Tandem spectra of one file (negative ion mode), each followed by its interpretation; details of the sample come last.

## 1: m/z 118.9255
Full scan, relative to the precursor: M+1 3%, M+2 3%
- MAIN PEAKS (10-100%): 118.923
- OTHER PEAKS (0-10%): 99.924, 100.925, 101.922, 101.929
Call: Reads as inorganic or metal-containing ion. Confidence 0.80. Elutes at 13.6 min. Energy setting: 21.5.

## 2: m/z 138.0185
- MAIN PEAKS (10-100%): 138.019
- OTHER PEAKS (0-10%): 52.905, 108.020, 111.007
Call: Reads as inorganic or metal-containing ion. This scan alone may not settle the call. Confidence 0.78. Elutes at 13.6 min. Energy setting: 21.5.

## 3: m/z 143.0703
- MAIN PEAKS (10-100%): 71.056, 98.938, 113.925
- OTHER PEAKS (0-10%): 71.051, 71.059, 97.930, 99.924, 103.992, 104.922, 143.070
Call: Reads as inorganic or metal-containing ion. Confidence 0.80. The spectrum may be mixed. Elutes at 13.6 min. Energy setting: 21.5.

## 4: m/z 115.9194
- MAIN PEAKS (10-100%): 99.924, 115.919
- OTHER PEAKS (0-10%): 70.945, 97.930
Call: Reads as inorganic or metal-containing ion. This scan alone may not settle the call. Confidence 0.78. Elutes at 13.6 min. Energy setting: 21.5.

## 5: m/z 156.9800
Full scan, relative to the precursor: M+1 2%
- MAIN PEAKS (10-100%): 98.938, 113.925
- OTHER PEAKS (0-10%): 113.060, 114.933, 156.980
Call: Reads as inorganic or metal-containing ion. Confidence 0.80. Elutes at 13.6 min. Energy setting: 21.5.

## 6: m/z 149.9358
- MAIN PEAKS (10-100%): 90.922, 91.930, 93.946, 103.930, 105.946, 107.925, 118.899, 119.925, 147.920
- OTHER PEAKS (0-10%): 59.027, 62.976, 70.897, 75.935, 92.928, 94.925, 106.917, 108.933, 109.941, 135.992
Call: Reads as inorganic or metal-containing ion. Confidence 0.80. Elutes at 13.6 min. Energy setting: 21.5.

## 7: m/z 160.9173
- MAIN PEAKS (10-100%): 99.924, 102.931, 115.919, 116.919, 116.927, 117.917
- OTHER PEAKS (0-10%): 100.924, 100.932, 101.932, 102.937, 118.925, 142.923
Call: Reads as inorganic or metal-containing ion. Confidence 0.80. The spectrum may be mixed. Elutes at 13.6 min. Energy setting: 21.5.

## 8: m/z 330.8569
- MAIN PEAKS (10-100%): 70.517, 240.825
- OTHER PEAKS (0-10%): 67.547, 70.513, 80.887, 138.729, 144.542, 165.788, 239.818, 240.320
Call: Reads as inorganic or metal-containing ion. This scan alone may not settle the call. Confidence 0.78. Elutes at 13.6 min. Energy setting: 21.5.

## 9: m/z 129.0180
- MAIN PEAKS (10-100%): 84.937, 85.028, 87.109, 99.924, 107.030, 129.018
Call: Reads as inorganic or metal-containing ion. This scan alone may not settle the call. Confidence 0.78. The spectrum may be mixed. Elutes at 13.6 min. Energy setting: 21.5.

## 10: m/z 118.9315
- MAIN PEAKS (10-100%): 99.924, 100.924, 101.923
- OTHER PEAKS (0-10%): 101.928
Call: Reads as inorganic or metal-containing ion. Confidence 0.80. The spectrum may be mixed. Elutes at 13.6 min. Energy setting: 21.5.

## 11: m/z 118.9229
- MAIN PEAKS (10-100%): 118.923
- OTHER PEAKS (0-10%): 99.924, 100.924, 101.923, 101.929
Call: Reads as inorganic or metal-containing ion. Confidence 0.80. The spectrum may be mixed. Elutes at 13.7 min. Energy setting: 21.5.

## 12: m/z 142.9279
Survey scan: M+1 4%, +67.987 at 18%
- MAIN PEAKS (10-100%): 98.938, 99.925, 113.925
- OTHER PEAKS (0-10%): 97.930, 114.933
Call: Reads as inorganic or metal-containing ion. Confidence 0.80. Elutes at 13.7 min. Energy setting: 21.5.

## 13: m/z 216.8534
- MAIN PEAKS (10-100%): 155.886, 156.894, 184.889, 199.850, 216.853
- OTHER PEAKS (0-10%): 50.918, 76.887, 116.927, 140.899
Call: Reads as inorganic or metal-containing ion. Confidence 0.80. Elutes at 13.7 min. Energy setting: 21.5.

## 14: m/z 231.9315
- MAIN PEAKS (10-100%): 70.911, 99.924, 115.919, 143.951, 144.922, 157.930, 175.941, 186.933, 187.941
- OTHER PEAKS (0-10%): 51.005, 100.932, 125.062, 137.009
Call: Reads as inorganic or metal-containing ion. Confidence 0.80. The spectrum may be mixed. Elutes at 13.7 min. Energy setting: 21.5.

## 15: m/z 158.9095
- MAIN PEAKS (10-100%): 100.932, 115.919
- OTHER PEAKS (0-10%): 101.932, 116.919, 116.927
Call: Reads as inorganic or metal-containing ion. Confidence 0.80. The spectrum may be mixed. Elutes at 13.7 min. Energy setting: 21.5.

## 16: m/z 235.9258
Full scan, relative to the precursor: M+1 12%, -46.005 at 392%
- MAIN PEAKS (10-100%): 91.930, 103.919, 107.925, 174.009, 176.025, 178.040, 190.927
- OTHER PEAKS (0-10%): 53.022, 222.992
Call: Reads as inorganic or metal-containing ion. This scan alone may not settle the call. Confidence 0.78. Elutes at 13.7 min. Energy setting: 21.5.

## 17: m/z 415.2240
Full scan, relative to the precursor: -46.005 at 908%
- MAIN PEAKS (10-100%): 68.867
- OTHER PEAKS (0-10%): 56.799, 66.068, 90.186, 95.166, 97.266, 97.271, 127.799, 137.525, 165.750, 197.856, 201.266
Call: Ion formula probably C23H31N2O5-. This scan alone may not settle the call. Some main peaks are unassigned, so the spectrum may be mixed. Elutes at 13.7 min. Energy setting: 21.5.

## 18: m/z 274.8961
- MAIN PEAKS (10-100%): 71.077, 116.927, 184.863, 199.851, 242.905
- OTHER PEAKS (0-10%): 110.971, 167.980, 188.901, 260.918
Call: Reads as inorganic or metal-containing ion. Confidence 0.80. Elutes at 13.7 min. Energy setting: 21.5.

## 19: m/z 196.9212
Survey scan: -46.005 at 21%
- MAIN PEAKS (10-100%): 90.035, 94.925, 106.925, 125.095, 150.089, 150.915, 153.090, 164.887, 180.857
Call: Reads as inorganic or metal-containing ion. Confidence 0.80. Elutes at 13.7 min. Energy setting: 21.5.

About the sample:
Organism: Solanum lycopersicum
Instrument: Thermo Q Exactive Plus Orbitrap
Study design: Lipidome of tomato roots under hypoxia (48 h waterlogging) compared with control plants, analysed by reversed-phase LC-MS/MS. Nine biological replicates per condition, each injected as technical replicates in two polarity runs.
Treatment: control (no waterlogging)
Method: C30 reversed phase, negative mode
Material: roots
Strain: Moneymaker
Extract: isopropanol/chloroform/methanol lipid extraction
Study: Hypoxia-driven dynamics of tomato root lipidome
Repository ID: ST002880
